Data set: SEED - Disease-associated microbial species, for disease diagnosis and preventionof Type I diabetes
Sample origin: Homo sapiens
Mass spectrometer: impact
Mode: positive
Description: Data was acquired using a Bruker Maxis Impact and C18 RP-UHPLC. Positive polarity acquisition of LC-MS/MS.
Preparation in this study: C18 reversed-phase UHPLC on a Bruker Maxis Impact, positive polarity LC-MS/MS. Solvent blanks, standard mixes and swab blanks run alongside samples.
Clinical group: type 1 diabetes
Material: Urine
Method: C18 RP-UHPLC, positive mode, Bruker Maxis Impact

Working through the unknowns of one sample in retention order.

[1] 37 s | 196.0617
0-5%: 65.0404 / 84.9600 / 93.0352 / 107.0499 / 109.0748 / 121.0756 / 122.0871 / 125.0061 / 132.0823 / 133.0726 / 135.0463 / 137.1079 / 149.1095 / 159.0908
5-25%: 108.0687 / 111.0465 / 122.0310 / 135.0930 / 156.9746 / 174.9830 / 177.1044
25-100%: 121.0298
Ion formula C9H10NO4+; adduct and structure open. A better scan would help confirm this.
Annotated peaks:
- 107.0499 C7H7O+ (loss of C2H3NO3)
- 121.0298 C7H5O2+ (loss of C2H5NO2)

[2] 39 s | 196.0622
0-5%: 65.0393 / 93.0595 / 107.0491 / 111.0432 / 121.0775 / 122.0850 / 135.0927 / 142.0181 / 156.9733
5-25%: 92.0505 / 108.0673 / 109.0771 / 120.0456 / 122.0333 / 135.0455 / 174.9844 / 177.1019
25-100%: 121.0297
Ion C9H10NO4+, likely [M+H]+ of C9H9NO4; structure open. A better scan would help confirm this.
Annotated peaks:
- 92.0505 C6H6N+ (loss of C3H4O4)
- 120.0456 C7H6NO+ (loss of C2H4O3)
- 121.0297 C7H5O2+ (loss of C2H5NO2)
- 135.0455 C8H7O2+ (loss of CH3NO2)
Candidates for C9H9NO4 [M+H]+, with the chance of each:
- 4-Hydroxyhippuric acid, O=C(O)CNC(=O)c1ccc(O)cc1, p=9%
- salamidacetic acid, NC(=O)c1ccccc1OCC(=O)O, p=8%
- m-Hydroxyhippuric acid, O=C(O)CNC(=O)c1cccc(O)c1, p=5%
- something else, p=78%

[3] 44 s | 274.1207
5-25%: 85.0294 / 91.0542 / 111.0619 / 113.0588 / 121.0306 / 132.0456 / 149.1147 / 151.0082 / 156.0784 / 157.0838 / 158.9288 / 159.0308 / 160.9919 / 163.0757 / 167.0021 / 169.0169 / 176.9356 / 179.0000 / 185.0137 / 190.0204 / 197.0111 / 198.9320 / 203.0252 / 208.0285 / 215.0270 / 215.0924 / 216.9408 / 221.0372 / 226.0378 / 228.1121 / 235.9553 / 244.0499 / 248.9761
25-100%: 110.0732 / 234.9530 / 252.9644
Ion formula probably C14H16N3O3+. Some main peaks are unassigned, so the spectrum may be mixed.
